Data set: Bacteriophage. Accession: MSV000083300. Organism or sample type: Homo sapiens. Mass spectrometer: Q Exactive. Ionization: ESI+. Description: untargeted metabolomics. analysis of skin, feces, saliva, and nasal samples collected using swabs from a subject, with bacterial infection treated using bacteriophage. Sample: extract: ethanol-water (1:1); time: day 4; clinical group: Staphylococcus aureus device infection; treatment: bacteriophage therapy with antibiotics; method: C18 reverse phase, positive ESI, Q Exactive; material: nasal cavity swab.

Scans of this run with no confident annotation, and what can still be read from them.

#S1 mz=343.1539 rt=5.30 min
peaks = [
    (57.0705, 6, "C4H9+"),
    (79.0544, 12, "C6H7+"),
    (83.0494, 5, "C5H7O+"),
    (91.9070, 5),
    (105.0336, 71, "C7H5O+"),
    (107.0498, 7, "C7H7O+"),
    (125.0599, 7, "C7H9O2+"),
    (143.0340, 7, "C6H7O4+"),
    (153.0547, 9, "C8H9O3+"),
    (163.0754, 100, "C10H11O2+"),
    (171.0292, 6, "C7H7O5+"),
    (171.0651, 4, "C8H11O4+"),
    (199.7621, 4),
    (213.0760, 11, "C10H13O5+")
]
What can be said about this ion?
Likely Di(propylene glycol) dibenzoate, CC(COCC(C)OC(=O)c1ccccc1)OC(=O)c1ccccc1 or a close isomer (C20H22O5, [M+H]+). Likely class: Benzene and substituted derivatives.
Chance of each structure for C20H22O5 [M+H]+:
- 35% Di(propylene glycol) dibenzoate, CC(COCC(C)OC(=O)c1ccccc1)OC(=O)c1ccccc1
- 14% 2-(2-benzoyloxypropoxy)propyl benzoate, CC(COC(=O)c1ccccc1)OCC(C)OC(=O)c1ccccc1
- 8% 1-(1-benzoyloxypropoxy)propyl benzoate, CCC(OC(=O)c1ccccc1)OC(CC)OC(=O)c1ccccc1
- 4% 3-(3-benzoyloxypropoxy)propyl benzoate, O=C(OCCCOCCCOC(=O)c1ccccc1)c1ccccc1
- 39% none of these

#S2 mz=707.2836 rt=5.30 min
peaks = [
    (89.0599, 5),
    (105.0335, 35, "C7H5O+"),
    (163.0759, 13, "C10H11O2+"),
    (365.1359, 100, "C20H22NaO5+"),
    (401.1662, 8)
]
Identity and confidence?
[2M+Na]+ of C20H22O5; a weak lead is Di(propylene glycol) dibenzoate, CC(COCC(C)OC(=O)c1ccccc1)OC(=O)c1ccccc1 or something close to it. This ion alone may not settle the call.

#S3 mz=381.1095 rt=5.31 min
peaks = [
    (67.0547, 48, "C5H7+"),
    (69.0704, 43, "C5H9+"),
    (81.0699, 100, "C6H9+"),
    (89.0596, 44),
    (93.0702, 60, "C7H9+"),
    (95.0490, 58, "C6H7O+"),
    (95.0855, 47, "C7H11+"),
    (109.0652, 43, "C7H9O+"),
    (109.1013, 54, "C8H13+"),
    (119.0853, 53, "C9H11+"),
    (121.1011, 70, "C9H13+"),
    (135.1163, 53, "C10H15+"),
    (145.1013, 48, "C11H13+"),
    (189.1134, 57)
]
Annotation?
Tentative composition C20H22KO5+. This ion alone may not settle the call.

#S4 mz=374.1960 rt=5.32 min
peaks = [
    (95.0855, 4, "C7H11+"),
    (105.0334, 45, "C7H5O+"),
    (154.9321, 7),
    (163.0753, 100, "C10H11O2+"),
    (172.9427, 47),
    (190.9532, 44),
    (351.1517, 8),
    (369.1619, 24)
]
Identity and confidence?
Tentative composition C21H28NO5+.

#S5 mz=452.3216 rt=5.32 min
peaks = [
    (57.0704, 16, "C4H9+"),
    (89.0598, 97, "C4H9O2+"),
    (101.0961, 14, "C6H13O+"),
    (107.0703, 24, "C4H11O3+"),
    (111.0441, 14, "C6H7O2+"),
    (145.1223, 75, "C8H17O2+"),
    (155.0703, 97, "C8H11O3+"),
    (157.0859, 16, "C8H13O3+"),
    (163.1329, 100, "C8H19O3+"),
    (173.0808, 15, "C8H13O4+"),
    (217.1071, 35, "C10H17O5+"),
    (255.1591, 22),
    (273.1694, 11),
    (317.1958, 47)
]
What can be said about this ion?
Likely Bis[2-(2-butoxyethoxy)ethyl] hexandioate, CCCCOCCOCCOC(=O)CCCCC(=O)OCCOCCOCCCC (C22H42O8, [M+NH4]+).
Chance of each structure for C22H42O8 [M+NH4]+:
- 71% Bis[2-(2-butoxyethoxy)ethyl] hexandioate, CCCCOCCOCCOC(=O)CCCCC(=O)OCCOCCOCCCC
- 3% bis[2-(2-butoxyethoxy)ethyl] 2-propylpropanedioate, CCCCOCCOCCOC(=O)C(CCC)C(=O)OCCOCCOCCCC
- 26% none of these

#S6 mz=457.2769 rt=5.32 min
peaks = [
    (69.0702, 2, "C5H9+"),
    (71.0858, 2, "C5H11+"),
    (89.0596, 3, "C4H9O2+"),
    (95.0854, 2, "C7H11+"),
    (97.1009, 2, "C7H13+"),
    (105.0335, 18, "C7H5O+"),
    (107.0855, 2, "C8H11+"),
    (109.1008, 2, "C8H13+"),
    (135.0438, 2, "C8H7O2+"),
    (149.0598, 23, "C9H9O2+"),
    (247.1336, 5, "C15H19O3+"),
    (265.1430, 7),
    (291.1593, 20),
    (457.2769, 100, "precursor")
]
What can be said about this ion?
[M+Na]+ of C22H42O8; best candidate, uncertain: Bis[2-(2-butoxyethoxy)ethyl] hexandioate, CCCCOCCOCCOC(=O)CCCCC(=O)OCCOCCOCCCC. This ion alone may not settle the call.

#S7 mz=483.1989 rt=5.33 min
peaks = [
    (57.0704, 21, "C4H9+"),
    (71.0858, 22, "C5H11+"),
    (83.0859, 10, "C6H11+"),
    (87.0442, 10, "C4H7O2+"),
    (89.0597, 39, "C4H9O2+"),
    (95.0856, 15, "C7H11+"),
    (109.1014, 9, "C8H13+"),
    (121.0647, 10, "C8H9O+"),
    (125.0968, 8, "C8H13O+"),
    (133.0858, 14, "C6H13O3+"),
    (227.2008, 52, "C14H27O2+"),
    (228.2039, 18),
    (233.0791, 15, "C11H14NaO4+"),
    (483.1989, 100, "precursor")
]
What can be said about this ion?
Ion C25H32NaO8+, likely [M+Na]+ of C25H32O8; structure open.

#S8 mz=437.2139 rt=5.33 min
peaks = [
    (57.0704, 32, "C4H9+"),
    (71.0858, 18, "C5H11+"),
    (81.0702, 7, "C6H9+"),
    (83.0856, 7, "C6H11+"),
    (85.1013, 21, "C6H13+"),
    (89.0597, 52, "C4H9O2+"),
    (95.0855, 12, "C7H11+"),
    (97.1014, 8, "C7H13+"),
    (109.1012, 17, "C8H13+"),
    (121.1015, 8, "C9H13+"),
    (133.0859, 25, "C6H13O3+"),
    (147.1163, 7, "C11H15+"),
    (180.9895, 14),
    (437.2130, 100, "precursor")
]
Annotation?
Tentative composition C21H34NaO8+. This scan alone may not settle the call.

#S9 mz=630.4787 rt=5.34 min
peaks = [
    (57.0704, 39, "C4H9+"),
    (71.0858, 37, "C5H11+"),
    (73.0651, 6, "C4H9O+"),
    (85.1013, 29, "C6H13+"),
    (87.0442, 12, "C4H7O2+"),
    (89.0598, 100, "C4H9O2+"),
    (97.1010, 8, "C7H13+"),
    (99.1169, 5, "C7H15+"),
    (117.0911, 6, "C6H13O2+"),
    (133.0858, 59, "C6H13O3+"),
    (177.1122, 16, "C8H17O4+"),
    (243.2300, 4)
]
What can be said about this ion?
[M+NH4]+ of C31H64O11; a weak lead is CCCCCCCCCCCOCCOCCOCCOCCOCCOCCOCCOCCOCCOCCO or something close to it. Likely class: Organooxygen compounds.
Chance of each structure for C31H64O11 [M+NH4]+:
- 61% CCCCCCCCCCCOCCOCCOCCOCCOCCOCCOCCOCCOCCOCCO
- 39% none of these

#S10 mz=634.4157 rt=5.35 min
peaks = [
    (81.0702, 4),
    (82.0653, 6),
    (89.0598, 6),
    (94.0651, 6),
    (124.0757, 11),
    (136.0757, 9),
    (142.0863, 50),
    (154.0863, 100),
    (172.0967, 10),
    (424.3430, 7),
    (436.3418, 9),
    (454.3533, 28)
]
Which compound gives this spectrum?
Losses from the precursor: C6H12O6 to 454.3533. Ranked ion formulas (unconfirmed): C32H60NO11+ 0.79. Under C32H60NO11+: peaks explained: 454.3533 C26H48NO5+, 436.3418 C26H46NO4+, 424.3430 C25H46NO4+, 172.0967 C8H14NO3+, 154.0863 C8H12NO2+, 89.0598 C4H9O2+, 81.0702 C6H9+. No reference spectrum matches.

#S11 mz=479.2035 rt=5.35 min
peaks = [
    (57.0704, 14, "C4H9+"),
    (67.0547, 10, "C5H7+"),
    (81.0701, 16, "C6H9+"),
    (89.0597, 25),
    (95.0855, 10, "C7H11+"),
    (107.0856, 9, "C8H11+"),
    (125.0961, 20, "C8H13O+"),
    (133.0861, 16),
    (163.0753, 9, "C10H11O2+"),
    (163.1122, 9, "C11H15O+"),
    (193.1222, 9, "C12H17O2+"),
    (291.1960, 10, "C18H27O3+"),
    (345.2048, 13, "C21H29O4+"),
    (479.2043, 100, "precursor")
]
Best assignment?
Ion C26H32NaO7+, likely [M+Na]+ of C26H32O7; structure open. This ion alone may not settle the call.

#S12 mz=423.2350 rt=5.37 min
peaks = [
    (55.0547, 2, "C4H7+"),
    (57.0703, 2, "C4H9+"),
    (69.0703, 2, "C5H9+"),
    (81.0699, 2, "C6H9+"),
    (89.0597, 2, "C4H9O2+"),
    (95.0855, 2, "C7H11+"),
    (97.1010, 2, "C7H13+"),
    (107.0853, 2, "C8H11+"),
    (109.1012, 2, "C8H13+"),
    (111.1165, 2, "C8H15+"),
    (133.0859, 2, "C6H13O3+"),
    (321.1670, 14, "C16H26NaO5+"),
    (349.1622, 13, "C17H26NaO6+"),
    (423.2350, 100, "precursor")
]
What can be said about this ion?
Ion C21H36NaO7+, likely [M+Na]+ of C21H36O7; structure open.

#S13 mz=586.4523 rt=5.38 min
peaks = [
    (57.0704, 32, "C4H9+"),
    (71.0859, 36, "C5H11+"),
    (73.0651, 8, "C4H9O+"),
    (85.1013, 33, "C6H13+"),
    (87.0442, 9, "C4H7O2+"),
    (89.0598, 100, "C4H9O2+"),
    (97.1014, 7, "C7H13+"),
    (99.1170, 9, "C7H15+"),
    (117.0911, 8, "C6H13O2+"),
    (133.0859, 60, "C6H13O3+"),
    (155.1795, 4, "C11H23+"),
    (177.1121, 20, "C8H17O4+"),
    (243.2321, 6, "C15H31O2+")
]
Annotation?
[M+NH4]+ of C29H60O10; a weak lead is CCCCCCCCCCCOCCOCCOCCOCCOCCOCCOCCOCCOCCO or something close to it. Likely class: Organooxygen compounds.
Chance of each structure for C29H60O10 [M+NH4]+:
- 62% CCCCCCCCCCCOCCOCCOCCOCCOCCOCCOCCOCCOCCO
- 38% none of these

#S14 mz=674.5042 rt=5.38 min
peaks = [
    (57.0704, 27, "C4H9+"),
    (71.0859, 32, "C5H11+"),
    (73.0651, 9, "C4H9O+"),
    (85.1013, 33, "C6H13+"),
    (87.0441, 11, "C4H7O2+"),
    (89.0597, 100, "C4H9O2+"),
    (97.1011, 6, "C7H13+"),
    (99.1167, 6, "C7H15+"),
    (107.0701, 6, "C4H11O3+"),
    (117.0910, 9, "C6H13O2+"),
    (131.0698, 5, "C6H11O3+"),
    (133.0860, 59, "C6H13O3+"),
    (155.1789, 7, "C11H23+"),
    (177.1118, 18, "C8H17O4+")
]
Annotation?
[M+NH4]+ of C33H68O12; a weak lead is CCCCCCCCCCCOCCOCCOCCOCCOCCOCCOCCOCCOCCOCCOCCO or something close to it. Likely class: Organooxygen compounds.
Chance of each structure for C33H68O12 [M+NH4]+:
- 66% CCCCCCCCCCCOCCOCCOCCOCCOCCOCCOCCOCCOCCOCCOCCO
- 34% none of these

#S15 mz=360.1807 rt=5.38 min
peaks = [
    (60.0449, 9),
    (105.0336, 39, "C7H5O+"),
    (128.8802, 5),
    (160.0536, 5),
    (163.0754, 100, "C10H11O2+"),
    (197.0132, 7),
    (199.0563, 4),
    (264.2710, 6),
    (282.2794, 13),
    (284.8424, 4),
    (327.3875, 5),
    (342.3012, 10)
]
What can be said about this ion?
[M+NH4]+ of C20H22O5; a weak lead is Di(propylene glycol) dibenzoate, CC(COCC(C)OC(=O)c1ccccc1)OC(=O)c1ccccc1 or something close to it. Likely class: Benzene and substituted derivatives.
Chance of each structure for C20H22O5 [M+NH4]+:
- 37% Di(propylene glycol) dibenzoate, CC(COCC(C)OC(=O)c1ccccc1)OC(=O)c1ccccc1
- 15% 2-(2-benzoyloxypropoxy)propyl benzoate, CC(COC(=O)c1ccccc1)OCC(C)OC(=O)c1ccccc1
- 12% 3-(3-benzoyloxypropoxy)propyl benzoate, O=C(OCCCOCCCOC(=O)c1ccccc1)c1ccccc1
- 8% 2-(1-benzoyloxypropan-2-yloxy)propyl benzoate, CC(COC(=O)c1ccccc1)OC(C)COC(=O)c1ccccc1
- 28% none of these

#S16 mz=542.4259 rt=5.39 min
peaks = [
    (57.0704, 36, "C4H9+"),
    (71.0859, 34, "C5H11+"),
    (73.0650, 6, "C4H9O+"),
    (85.1013, 38, "C6H13+"),
    (87.0440, 6, "C4H7O2+"),
    (89.0598, 100, "C4H9O2+"),
    (97.1011, 7, "C7H13+"),
    (99.1170, 8, "C7H15+"),
    (117.0910, 7, "C6H13O2+"),
    (133.0859, 61, "C6H13O3+"),
    (177.1122, 20, "C8H17O4+"),
    (243.2309, 5, "C15H31O2+"),
    (371.2296, 6)
]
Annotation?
[M+NH4]+ of C27H56O9; a weak lead is CCCCCCCCCCCOCCOCCOCCOCCOCCOCCOCCOCCO or something close to it. Likely class: Organooxygen compounds.
Chance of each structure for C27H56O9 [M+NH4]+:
- 60% CCCCCCCCCCCOCCOCCOCCOCCOCCOCCOCCOCCO
- 40% none of these

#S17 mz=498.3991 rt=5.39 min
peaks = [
    (57.0704, 33, "C4H9+"),
    (71.0858, 29, "C5H11+"),
    (73.0651, 4, "C4H9O+"),
    (85.1013, 32, "C6H13+"),
    (89.0598, 100, "C4H9O2+"),
    (97.1012, 6, "C7H13+"),
    (99.1169, 7, "C7H15+"),
    (117.0911, 5, "C6H13O2+"),
    (133.0859, 59, "C6H13O3+"),
    (177.1121, 14, "C8H17O4+"),
    (287.2585, 4),
    (327.2004, 8, "C14H31O8+"),
    (481.3732, 9, "C25H53O8+")
]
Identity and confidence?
[M+NH4]+ of C25H52O8; a weak lead is CCCCCCCCCCCOCCOCCOCCOCCOCCOCCOCCO or something close to it. Likely class: Organooxygen compounds.
Chance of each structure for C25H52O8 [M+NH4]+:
- 30% CCCCCCCCCCOCC(C)OCCOCCOCCOCCOCCOCCO
- 12% CCCCCCCCCCCOCCOCCOCCOCCOCCOCCOCCO
- 58% none of these

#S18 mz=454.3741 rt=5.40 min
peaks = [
    (57.0704, 36, "C4H9+"),
    (71.0859, 32, "C5H11+"),
    (73.0650, 4, "C4H9O+"),
    (85.1013, 37, "C6H13+"),
    (89.0598, 100, "C4H9O2+"),
    (97.1012, 6, "C7H13+"),
    (99.1168, 8, "C7H15+"),
    (133.0860, 60, "C6H13O3+"),
    (154.0862, 5, "C8H12NO2+"),
    (155.1795, 4, "C11H23+"),
    (177.1121, 16, "C8H17O4+"),
    (243.2320, 4, "C15H31O2+"),
    (283.1753, 17, "C12H27O7+"),
    (437.3475, 19, "C23H49O7+")
]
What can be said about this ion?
[M+NH4]+ of C23H48O7; a weak lead is CCCCCCCCCCCOCCOCCOCCOCCOCCOCCO or something close to it. Likely class: Organooxygen compounds.
Chance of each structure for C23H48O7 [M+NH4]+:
- 67% CCCCCCCCCCCOCCOCCOCCOCCOCCOCCO
- 33% none of these

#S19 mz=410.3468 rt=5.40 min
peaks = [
    (57.0704, 41, "C4H9+"),
    (71.0859, 38, "C5H11+"),
    (85.1013, 37, "C6H13+"),
    (89.0598, 100),
    (97.1013, 7, "C7H13+"),
    (99.1169, 6, "C7H15+"),
    (105.0336, 6, "C7H5O+"),
    (133.0860, 64),
    (151.0965, 7, "C6H15O4+"),
    (177.1122, 12),
    (239.1489, 32, "C10H23O6+"),
    (393.3218, 31, "C21H45O6+")
]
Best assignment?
[M+NH4]+ of C21H44O6; a weak lead is 2-[2-[2-[2-(2-undecoxyethoxy)ethoxy]ethoxy]ethoxy]ethanol, CCCCCCCCCCCOCCOCCOCCOCCOCCO or something close to it. Likely class: Organooxygen compounds.
Chance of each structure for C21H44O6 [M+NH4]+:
- 57% 2-[2-[2-[2-(2-undecoxyethoxy)ethoxy]ethoxy]ethoxy]ethanol, CCCCCCCCCCCOCCOCCOCCOCCOCCO
- 6% CC(C)CCCCCCCCOCCOCCOCCOCCOCCO
- 5% CCCCCCCC(C)CCOCCOCCOCCOCCOCCO
- 5% CCC(C)CCCCCCCOCCOCCOCCOCCOCCO
- 27% none of these

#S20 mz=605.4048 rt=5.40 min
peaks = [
    (57.0703, 5, "C4H9+"),
    (71.0858, 8, "C5H11+"),
    (81.0700, 5, "C6H9+"),
    (87.0443, 7, "C4H7O2+"),
    (89.0598, 17),
    (133.0860, 11),
    (267.1744, 4, "C19H23O+"),
    (425.3415, 100, "C29H45O2+")
]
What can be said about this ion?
Tentative composition C35H57O8+.

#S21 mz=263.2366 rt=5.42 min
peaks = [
    (67.0546, 30, "C5H7+"),
    (81.0701, 55, "C6H9+"),
    (95.0855, 60, "C7H11+"),
    (107.0856, 19, "C8H11+"),
    (109.1012, 44, "C8H13+"),
    (119.0855, 18, "C9H11+"),
    (121.1012, 24, "C9H13+"),
    (123.1168, 20, "C9H15+"),
    (133.1012, 26, "C10H13+"),
    (135.1169, 20, "C10H15+"),
    (147.1168, 24, "C11H15+"),
    (161.1324, 19, "C12H17+"),
    (245.2265, 64, "C18H29+"),
    (263.2371, 100, "precursor")
]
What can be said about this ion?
Ion formula C18H31O+; adduct and structure open. Likely class: Fatty Acyls.

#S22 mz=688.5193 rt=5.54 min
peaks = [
    (57.0704, 37, "C4H9+"),
    (71.0858, 34, "C5H11+"),
    (73.0650, 8, "C4H9O+"),
    (85.1013, 29, "C6H13+"),
    (87.0441, 10, "C4H7O2+"),
    (89.0598, 100, "C4H9O2+"),
    (97.1011, 6, "C7H13+"),
    (99.1168, 8, "C7H15+"),
    (111.1168, 5, "C8H15+"),
    (117.0910, 9, "C6H13O2+"),
    (133.0859, 56, "C6H13O3+"),
    (177.1121, 16, "C8H17O4+")
]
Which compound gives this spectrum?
[M+NH4]+ of C34H70O12; a weak lead is CCCCCCCCCCCCOCCOCCOCCOCCOCCOCCOCCOCCOCCOCCOCCO or something close to it. Likely class: Organooxygen compounds.
Chance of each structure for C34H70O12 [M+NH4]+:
- 57% CCCCCCCCCCCCOCCOCCOCCOCCOCCOCCOCCOCCOCCOCCOCCO
- 43% none of these

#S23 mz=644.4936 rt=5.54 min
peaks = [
    (57.0704, 45, "C4H9+"),
    (69.0702, 4, "C5H9+"),
    (71.0858, 37, "C5H11+"),
    (73.0651, 8, "C4H9O+"),
    (85.1013, 29, "C6H13+"),
    (87.0441, 9, "C4H7O2+"),
    (89.0598, 100, "C4H9O2+"),
    (97.1012, 5, "C7H13+"),
    (99.1168, 7, "C7H15+"),
    (111.1168, 5, "C8H15+"),
    (117.0910, 8, "C6H13O2+"),
    (133.0859, 62, "C6H13O3+"),
    (177.1121, 17, "C8H17O4+")
]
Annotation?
[M+NH4]+ of C32H66O11; a weak lead is CCCCCCCCCCCCOCCOCCOCCOCCOCCOCCOCCOCCOCCOCCO or something close to it. Likely class: Organooxygen compounds.
Chance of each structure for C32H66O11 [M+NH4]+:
- 54% CCCCCCCCCCCCOCCOCCOCCOCCOCCOCCOCCOCCOCCOCCO
- 46% none of these

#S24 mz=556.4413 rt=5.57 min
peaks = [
    (57.0704, 47, "C4H9+"),
    (71.0858, 40, "C5H11+"),
    (73.0650, 6, "C4H9O+"),
    (85.1013, 33, "C6H13+"),
    (87.0441, 5, "C4H7O2+"),
    (89.0598, 100, "C4H9O2+"),
    (97.1012, 6, "C7H13+"),
    (99.1168, 8, "C7H15+"),
    (111.1169, 7, "C8H15+"),
    (117.0910, 5, "C6H13O2+"),
    (133.0859, 63, "C6H13O3+"),
    (177.1122, 17, "C8H17O4+"),
    (371.2275, 5, "C16H35O9+"),
    (539.4161, 5, "C28H59O9+")
]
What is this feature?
Likely Octaethylene glycol monododecyl ether, CCCCCCCCCCCCOCCOCCOCCOCCOCCOCCOCCOCCO or a close isomer (C28H58O9, [M+NH4]+). Likely class: Organooxygen compounds.
Chance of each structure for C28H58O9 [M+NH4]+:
- 74% Octaethylene glycol monododecyl ether, CCCCCCCCCCCCOCCOCCOCCOCCOCCOCCOCCOCCO
- 26% none of these

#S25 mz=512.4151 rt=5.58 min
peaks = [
    (57.0704, 44, "C4H9+"),
    (71.0858, 39, "C5H11+"),
    (73.0651, 5, "C4H9O+"),
    (85.1013, 32, "C6H13+"),
    (89.0598, 100, "C4H9O2+"),
    (97.1012, 7, "C7H13+"),
    (99.1168, 7, "C7H15+"),
    (111.1168, 6, "C8H15+"),
    (113.1324, 4, "C8H17+"),
    (117.0910, 5, "C6H13O2+"),
    (133.0859, 64, "C6H13O3+"),
    (177.1121, 19, "C8H17O4+"),
    (327.2015, 10, "C14H31O8+"),
    (495.3890, 9, "C26H55O8+")
]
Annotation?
[M+NH4]+ of C26H54O8; a weak lead is Dodecylheptaglycol, CCCCCCCCCCCCOCCOCCOCCOCCOCCOCCOCCO or something close to it. Likely class: Organooxygen compounds.
Chance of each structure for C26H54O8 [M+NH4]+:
- 54% Dodecylheptaglycol, CCCCCCCCCCCCOCCOCCOCCOCCOCCOCCOCCO
- 46% none of these

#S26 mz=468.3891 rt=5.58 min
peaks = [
    (57.0704, 47, "C4H9+"),
    (71.0858, 44, "C5H11+"),
    (85.1013, 34, "C6H13+"),
    (89.0598, 100),
    (97.1013, 5, "C7H13+"),
    (99.1169, 7, "C7H15+"),
    (111.1168, 5, "C8H15+"),
    (133.0859, 60),
    (177.1122, 17),
    (283.1750, 17, "C12H27O7+"),
    (451.3627, 17, "C24H51O7+")
]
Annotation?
[M+NH4]+ of C24H50O7; a weak lead is Hexaethylene glycol monododecyl ether, CCCCCCCCCCCCOCCOCCOCCOCCOCCOCCO or something close to it. Likely class: Organooxygen compounds.
Chance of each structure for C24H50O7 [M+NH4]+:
- 57% Hexaethylene glycol monododecyl ether, CCCCCCCCCCCCOCCOCCOCCOCCOCCOCCO
- 43% none of these

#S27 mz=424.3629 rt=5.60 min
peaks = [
    (57.0704, 48, "C4H9+"),
    (71.0858, 44, "C5H11+"),
    (85.1013, 33, "C6H13+"),
    (89.0598, 100),
    (97.1012, 5, "C7H13+"),
    (99.1168, 8, "C7H15+"),
    (111.1168, 5, "C8H15+"),
    (133.0859, 59),
    (151.0965, 4, "C6H15O4+"),
    (177.1121, 11),
    (239.1489, 27, "C10H23O6+"),
    (407.3366, 23, "C22H47O6+")
]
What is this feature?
[M+NH4]+ of C22H46O6; a weak lead is Laureth-5, CCCCCCCCCCCCOCCOCCOCCOCCOCCO or something close to it. Likely class: Organooxygen compounds.
Chance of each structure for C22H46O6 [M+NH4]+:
- 69% Laureth-5, CCCCCCCCCCCCOCCOCCOCCOCCOCCO
- 7% CCCCCC(C)CCCCCOCCOCCOCCOCCOCCO
- 6% CCCCCCCCC(C)CCOCCOCCOCCOCCOCCO
- 3% CCCCCCC(C)CCCCOCCOCCOCCOCCOCCO
- 15% none of these

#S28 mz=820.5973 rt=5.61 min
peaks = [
    (57.0704, 37, "C4H9+"),
    (71.0858, 36, "C5H11+"),
    (73.0651, 11, "C4H9O+"),
    (85.1013, 25, "C6H13+"),
    (87.0441, 17, "C4H7O2+"),
    (89.0598, 100, "C4H9O2+"),
    (97.1011, 4, "C7H13+"),
    (99.1167, 6, "C7H15+"),
    (117.0910, 11, "C6H13O2+"),
    (131.0704, 5, "C6H11O3+"),
    (133.0859, 58, "C6H13O3+"),
    (177.1121, 15, "C8H17O4+")
]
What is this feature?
Ion C40H86NO15+, likely [M+NH4]+ of C40H82O15; structure open.
Chance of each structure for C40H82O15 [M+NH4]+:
- 42% CCCCCCCCCCCCOCCOCCOCCOCCOCCOCCOCCOCCOCCOCCOCCOCCOCCOCCO
- 58% none of these

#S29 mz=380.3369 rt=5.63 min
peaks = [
    (57.0704, 58, "C4H9+"),
    (71.0858, 51, "C5H11+"),
    (85.1013, 40, "C6H13+"),
    (89.0598, 100),
    (99.1168, 6, "C7H15+"),
    (107.0703, 8, "C4H11O3+"),
    (111.1170, 4, "C8H15+"),
    (133.0859, 50),
    (151.0965, 7, "C6H15O4+"),
    (177.1121, 13),
    (195.1227, 59, "C8H19O5+"),
    (363.3105, 48, "C20H43O5+")
]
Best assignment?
Likely 3,6,9,12-Tetraoxatetracosan-1-ol, CCCCCCCCCCCCOCCOCCOCCOCCO or a close isomer (C20H42O5, [M+NH4]+). Likely class: Organooxygen compounds.
Chance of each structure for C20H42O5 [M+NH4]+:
- 80% 3,6,9,12-Tetraoxatetracosan-1-ol, CCCCCCCCCCCCOCCOCCOCCOCCO
- 5% 2-[2-[2-[2-(5-methylundecoxy)ethoxy]ethoxy]ethoxy]ethanol, CCCCCCC(C)CCCCOCCOCCOCCOCCO
- 15% none of these
